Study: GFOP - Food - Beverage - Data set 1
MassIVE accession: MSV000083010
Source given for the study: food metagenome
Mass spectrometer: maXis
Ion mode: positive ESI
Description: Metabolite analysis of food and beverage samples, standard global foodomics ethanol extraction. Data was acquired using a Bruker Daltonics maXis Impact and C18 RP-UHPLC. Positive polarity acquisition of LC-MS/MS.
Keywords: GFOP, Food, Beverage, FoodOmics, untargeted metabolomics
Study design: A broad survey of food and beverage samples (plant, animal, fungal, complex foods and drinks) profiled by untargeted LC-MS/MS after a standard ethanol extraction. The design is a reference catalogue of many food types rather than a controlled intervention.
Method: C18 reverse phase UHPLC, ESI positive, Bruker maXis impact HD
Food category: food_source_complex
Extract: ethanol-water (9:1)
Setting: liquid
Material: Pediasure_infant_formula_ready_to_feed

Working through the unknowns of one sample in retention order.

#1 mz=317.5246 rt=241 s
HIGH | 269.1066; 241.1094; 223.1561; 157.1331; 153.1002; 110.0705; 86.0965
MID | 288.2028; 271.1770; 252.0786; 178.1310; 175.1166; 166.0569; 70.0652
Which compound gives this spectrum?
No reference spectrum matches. Formula: undetermined. Fragments with one fitting formula: 110.0705 C5H8N3+, 86.0965 C5H12N+, 70.0652 C4H8N+. Commonly read as 110.0705 (histidine immonium), 86.0965 (leucine or isoleucine immonium), 70.0652 (proline immonium), though other structures fit.

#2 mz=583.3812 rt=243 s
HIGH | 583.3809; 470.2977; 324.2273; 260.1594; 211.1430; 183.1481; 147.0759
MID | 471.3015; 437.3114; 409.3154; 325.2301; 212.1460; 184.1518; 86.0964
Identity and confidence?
Tentatively CC(C)CC(N)C(=O)N1CCCC1C(=O)NC(CC(C)C)C(=O)NC(CC(C)C)C(=O)NC(CCC(N)=O)C(=O)O or a related isomer (C28H50N6O7, [M+H]+).
Ranked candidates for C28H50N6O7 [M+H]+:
  CC(C)CC(N)C(=O)N1CCCC1C(=O)NC(CC(C)C)C(=O)NC(CC(C)C)C(=O)NC(CCC(N)=O)C(=O)O, p=11%
  not listed, p=89%
Peak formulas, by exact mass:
  86.0964 = C5H12N+
  147.0759 = C5H11N2O3+
  183.1481 = C10H19N2O+
  211.1430 = C11H19N2O2+
  260.1594 = C11H22N3O4+
  324.2273 = C17H30N3O3+
  437.3114 = C23H41N4O4+
  583.3809 = precursor

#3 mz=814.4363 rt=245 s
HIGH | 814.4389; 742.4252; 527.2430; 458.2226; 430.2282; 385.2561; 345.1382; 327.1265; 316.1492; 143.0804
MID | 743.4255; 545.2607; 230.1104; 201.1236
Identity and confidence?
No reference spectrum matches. Formula: undetermined. Fragments with one fitting formula: 143.0804 C6H11N2O2+.

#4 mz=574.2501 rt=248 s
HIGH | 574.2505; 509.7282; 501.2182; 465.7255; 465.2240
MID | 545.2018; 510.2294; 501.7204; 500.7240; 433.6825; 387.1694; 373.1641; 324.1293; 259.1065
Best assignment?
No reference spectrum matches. Formula: undetermined.

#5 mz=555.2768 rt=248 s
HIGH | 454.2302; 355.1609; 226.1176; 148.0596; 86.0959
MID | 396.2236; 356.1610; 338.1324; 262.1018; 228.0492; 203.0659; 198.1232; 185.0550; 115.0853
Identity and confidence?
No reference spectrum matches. Formula: undetermined. Fragments with one fitting formula: 86.0959 C5H12N+. Commonly read as 86.0959 (leucine or isoleucine immonium), though other structures fit.

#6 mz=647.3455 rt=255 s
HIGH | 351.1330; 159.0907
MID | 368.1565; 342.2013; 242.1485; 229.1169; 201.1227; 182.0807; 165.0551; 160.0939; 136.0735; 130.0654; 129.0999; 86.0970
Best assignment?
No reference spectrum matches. Formula: undetermined. Fragments with one fitting formula: 159.0907 C10H11N2+, 130.0654 C9H8N+, 86.0970 C5H12N+. Commonly read as 159.0907 (tryptophan immonium), 86.0970 (leucine or isoleucine immonium), though other structures fit.

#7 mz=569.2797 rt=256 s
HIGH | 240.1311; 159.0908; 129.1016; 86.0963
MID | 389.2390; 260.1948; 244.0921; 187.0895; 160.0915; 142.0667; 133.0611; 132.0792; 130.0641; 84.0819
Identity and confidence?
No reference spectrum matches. Formula: undetermined. Fragments with one fitting formula: 159.0908 C10H11N2+, 130.0641 C9H8N+, 86.0963 C5H12N+. Commonly read as 159.0908 (tryptophan immonium), 130.0641 (indole methylene), 86.0963 (leucine or isoleucine immonium), though other structures fit.

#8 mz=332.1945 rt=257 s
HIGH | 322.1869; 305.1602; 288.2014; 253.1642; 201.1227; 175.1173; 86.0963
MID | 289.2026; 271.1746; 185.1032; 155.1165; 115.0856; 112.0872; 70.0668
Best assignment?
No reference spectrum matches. Formula: undetermined. Fragments with one fitting formula: 115.0856 C5H11N2O+, 86.0963 C5H12N+. Commonly read as 86.0963 (leucine or isoleucine immonium), though other structures fit.

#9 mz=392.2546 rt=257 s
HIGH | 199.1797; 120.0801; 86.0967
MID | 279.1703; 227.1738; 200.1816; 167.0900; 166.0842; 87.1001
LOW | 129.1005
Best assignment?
Tentatively Leu-Ile-Phe, CCC(C)C(NC(=O)C(N)CC(C)C)C(=O)NC(Cc1ccccc1)C(=O)O or a related isomer (C21H33N3O4, [M+H]+).
Ranked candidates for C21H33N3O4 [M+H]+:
  Leu-Leu-Phe, CC(C)CC(N)C(=O)NC(CC(C)C)C(=O)NC(Cc1ccccc1)C(=O)O, p=14%
  Ile-Leu-Phe, CCC(C)C(N)C(=O)NC(CC(C)C)C(=O)NC(Cc1ccccc1)C(=O)O, p=5%
  Ile-Ile-Phe, CCC(C)C(N)C(=O)NC(C(=O)NC(Cc1ccccc1)C(=O)O)C(C)CC, p=4%
  Leu-Ile-Phe, CCC(C)C(NC(=O)C(N)CC(C)C)C(=O)NC(Cc1ccccc1)C(=O)O, p=3%
  not listed, p=74%
Peak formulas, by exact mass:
  86.0967 = C5H12N+
  120.0801 = C8H10N+
  199.1797 = C11H23N2O+
  227.1738 = C12H23N2O2+
  279.1703 = C15H23N2O3+

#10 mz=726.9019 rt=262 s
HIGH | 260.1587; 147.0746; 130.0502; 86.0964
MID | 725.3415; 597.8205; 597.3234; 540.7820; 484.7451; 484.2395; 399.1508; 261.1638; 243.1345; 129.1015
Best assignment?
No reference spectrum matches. Formula: undetermined. Fragments with one fitting formula: 130.0502 C5H8NO3+, 86.0964 C5H12N+. Commonly read as 86.0964 (leucine or isoleucine immonium), though other structures fit.

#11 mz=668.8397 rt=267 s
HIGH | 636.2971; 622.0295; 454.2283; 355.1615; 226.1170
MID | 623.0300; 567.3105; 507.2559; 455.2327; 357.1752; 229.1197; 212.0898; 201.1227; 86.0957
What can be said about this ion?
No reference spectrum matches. Formula: undetermined. Fragments with one fitting formula: 86.0957 C5H12N+. Commonly read as 86.0957 (leucine or isoleucine immonium), though other structures fit.

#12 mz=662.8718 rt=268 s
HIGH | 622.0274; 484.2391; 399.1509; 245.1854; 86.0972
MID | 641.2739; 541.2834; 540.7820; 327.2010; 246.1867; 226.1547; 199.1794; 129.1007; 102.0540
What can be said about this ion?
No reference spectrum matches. Formula: undetermined. Fragments with one fitting formula: 102.0540 C4H8NO2+.

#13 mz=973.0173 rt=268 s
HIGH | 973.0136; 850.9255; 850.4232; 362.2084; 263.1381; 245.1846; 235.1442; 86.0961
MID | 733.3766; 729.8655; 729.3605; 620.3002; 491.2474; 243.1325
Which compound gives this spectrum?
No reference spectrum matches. Formula: undetermined. Fragments with one fitting formula: 86.0961 C5H12N+. Commonly read as 86.0961 (leucine or isoleucine immonium), though other structures fit.

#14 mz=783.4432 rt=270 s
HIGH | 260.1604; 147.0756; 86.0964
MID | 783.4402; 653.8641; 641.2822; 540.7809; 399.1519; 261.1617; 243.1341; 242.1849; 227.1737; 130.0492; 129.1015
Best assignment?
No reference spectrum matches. Formula: undetermined. Fragments with one fitting formula: 147.0756 C5H11N2O3+, 130.0492 C5H8NO3+, 86.0964 C5H12N+. Commonly read as 86.0964 (leucine or isoleucine immonium), though other structures fit.

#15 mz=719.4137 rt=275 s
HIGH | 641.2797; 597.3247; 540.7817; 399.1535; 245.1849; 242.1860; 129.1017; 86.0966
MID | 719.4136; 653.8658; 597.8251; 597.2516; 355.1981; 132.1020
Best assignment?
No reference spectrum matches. Formula: undetermined. Fragments with one fitting formula: 132.1020 C6H14NO2+, 86.0966 C5H12N+. Commonly read as 86.0966 (leucine or isoleucine immonium), though other structures fit.

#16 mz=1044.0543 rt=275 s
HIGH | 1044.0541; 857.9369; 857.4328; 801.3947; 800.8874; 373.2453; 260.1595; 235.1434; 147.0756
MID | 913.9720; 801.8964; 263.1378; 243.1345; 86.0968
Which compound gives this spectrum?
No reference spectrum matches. Formula: undetermined. Fragments with one fitting formula: 147.0756 C5H11N2O3+, 86.0968 C5H12N+. Commonly read as 86.0968 (leucine or isoleucine immonium), though other structures fit.

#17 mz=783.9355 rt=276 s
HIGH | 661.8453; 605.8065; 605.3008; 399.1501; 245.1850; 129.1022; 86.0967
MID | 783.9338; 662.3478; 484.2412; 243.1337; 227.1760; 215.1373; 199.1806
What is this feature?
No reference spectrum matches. Formula: undetermined. Fragments with one fitting formula: 129.1022 C6H13N2O+, 86.0967 C5H12N+. Commonly read as 86.0967 (leucine or isoleucine immonium), though other structures fit.

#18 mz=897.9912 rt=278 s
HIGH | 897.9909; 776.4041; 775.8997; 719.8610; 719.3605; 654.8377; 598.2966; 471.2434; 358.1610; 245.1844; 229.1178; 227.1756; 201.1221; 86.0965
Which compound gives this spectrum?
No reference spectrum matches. Formula: undetermined. Fragments with one fitting formula: 86.0965 C5H12N+. Commonly read as 86.0965 (leucine or isoleucine immonium), though other structures fit.

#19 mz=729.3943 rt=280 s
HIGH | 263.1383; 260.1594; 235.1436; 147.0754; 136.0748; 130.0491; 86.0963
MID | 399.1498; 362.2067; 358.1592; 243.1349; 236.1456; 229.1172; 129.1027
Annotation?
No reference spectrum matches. Formula: undetermined. Fragments with one fitting formula: 147.0754 C5H11N2O3+, 130.0491 C5H8NO3+, 86.0963 C5H12N+. Commonly read as 86.0963 (leucine or isoleucine immonium), though other structures fit.

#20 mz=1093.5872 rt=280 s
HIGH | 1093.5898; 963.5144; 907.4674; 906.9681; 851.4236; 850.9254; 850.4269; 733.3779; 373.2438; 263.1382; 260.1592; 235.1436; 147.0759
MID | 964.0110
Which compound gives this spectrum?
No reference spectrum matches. Formula: undetermined. Fragments with one fitting formula: 147.0759 C5H11N2O3+.

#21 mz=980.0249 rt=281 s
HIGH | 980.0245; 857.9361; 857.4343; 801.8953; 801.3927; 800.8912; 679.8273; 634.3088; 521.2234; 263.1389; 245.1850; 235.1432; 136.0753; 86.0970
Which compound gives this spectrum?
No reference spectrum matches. Formula: undetermined. Fragments with one fitting formula: 136.0753 C8H10NO+, 86.0970 C5H12N+. Commonly read as 136.0753 (tyrosine immonium), 86.0970 (leucine or isoleucine immonium), though other structures fit.

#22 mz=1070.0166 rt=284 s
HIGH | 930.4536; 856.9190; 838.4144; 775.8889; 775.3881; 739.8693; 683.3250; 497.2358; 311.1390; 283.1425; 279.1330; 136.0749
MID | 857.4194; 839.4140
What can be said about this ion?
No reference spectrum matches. Formula: undetermined.

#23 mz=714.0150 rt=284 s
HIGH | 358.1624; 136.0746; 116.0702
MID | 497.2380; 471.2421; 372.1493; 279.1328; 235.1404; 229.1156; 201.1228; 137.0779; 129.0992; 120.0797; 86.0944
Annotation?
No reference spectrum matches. Formula: undetermined. Fragments with one fitting formula: 120.0797 C8H10N+, 116.0702 C5H10NO2+. Commonly read as 120.0797 (phenylalanine immonium), though other structures fit.

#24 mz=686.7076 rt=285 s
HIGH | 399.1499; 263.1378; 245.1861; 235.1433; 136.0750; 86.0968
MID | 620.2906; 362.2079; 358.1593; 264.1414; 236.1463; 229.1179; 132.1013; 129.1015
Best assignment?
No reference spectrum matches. Formula: undetermined. Fragments with one fitting formula: 86.0968 C5H12N+. Commonly read as 86.0968 (leucine or isoleucine immonium), though other structures fit.

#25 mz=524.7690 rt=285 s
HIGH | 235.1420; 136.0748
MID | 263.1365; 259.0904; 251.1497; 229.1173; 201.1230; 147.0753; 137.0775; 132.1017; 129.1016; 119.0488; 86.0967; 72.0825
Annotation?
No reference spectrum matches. Formula: undetermined. Fragments with one fitting formula: 147.0753 C5H11N2O3+, 132.1017 C6H14NO2+, 86.0967 C5H12N+.

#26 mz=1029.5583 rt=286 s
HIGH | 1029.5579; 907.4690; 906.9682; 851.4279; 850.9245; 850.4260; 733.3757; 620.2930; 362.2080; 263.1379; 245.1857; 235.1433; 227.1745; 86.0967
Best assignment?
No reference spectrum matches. Formula: undetermined. Fragments with one fitting formula: 86.0967 C5H12N+. Commonly read as 86.0967 (leucine or isoleucine immonium), though other structures fit.

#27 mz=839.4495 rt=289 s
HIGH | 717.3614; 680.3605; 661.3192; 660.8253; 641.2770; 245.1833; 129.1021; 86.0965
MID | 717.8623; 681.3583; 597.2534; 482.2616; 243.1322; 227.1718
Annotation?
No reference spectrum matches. Formula: undetermined. Fragments with one fitting formula: 129.1021 C6H13N2O+, 86.0965 C5H12N+. Commonly read as 86.0965 (leucine or isoleucine immonium), though other structures fit.

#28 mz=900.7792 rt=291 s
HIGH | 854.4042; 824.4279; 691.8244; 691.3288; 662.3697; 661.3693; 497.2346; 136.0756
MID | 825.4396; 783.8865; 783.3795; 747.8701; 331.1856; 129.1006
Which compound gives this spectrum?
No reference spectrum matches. Formula: undetermined. Fragments with one fitting formula: 136.0756 C8H10NO+. Commonly read as 136.0756 (tyrosine immonium), though other structures fit.

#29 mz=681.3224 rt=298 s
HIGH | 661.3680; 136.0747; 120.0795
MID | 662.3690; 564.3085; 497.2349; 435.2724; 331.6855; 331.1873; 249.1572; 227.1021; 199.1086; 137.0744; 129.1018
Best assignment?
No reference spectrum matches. Formula: undetermined. Fragments with one fitting formula: 129.1018 C6H13N2O+, 120.0795 C8H10N+. Commonly read as 120.0795 (phenylalanine immonium), though other structures fit.
